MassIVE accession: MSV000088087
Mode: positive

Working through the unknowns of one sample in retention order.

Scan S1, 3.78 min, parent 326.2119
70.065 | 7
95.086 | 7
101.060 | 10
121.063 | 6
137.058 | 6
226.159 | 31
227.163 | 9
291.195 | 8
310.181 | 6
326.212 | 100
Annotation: By mass alone: 101.060 C5H9O2+, 95.086 C7H11+, 70.065 C4H8N+.

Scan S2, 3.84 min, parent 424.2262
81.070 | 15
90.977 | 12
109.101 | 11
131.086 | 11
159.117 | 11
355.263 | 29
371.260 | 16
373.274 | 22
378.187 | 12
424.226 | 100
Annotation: By mass alone: 159.117 C12H15+, 131.086 C10H11+, 109.101 C8H13+, 81.070 C6H9+.

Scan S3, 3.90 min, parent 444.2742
110.072 | 23
156.077 | 21
180.102 | 11 C10H14NO2+
219.175 | 99 C15H23O+
220.178 | 25
226.118 | 55
326.212 | 13 C21H28NO2+
370.238 | 100 C23H32NO3+ (loss of C3H6O2)
371.241 | 17
444.274 | 73 C26H38NO5+ (precursor)
Annotation: Ion formula probably C26H38NO5+.
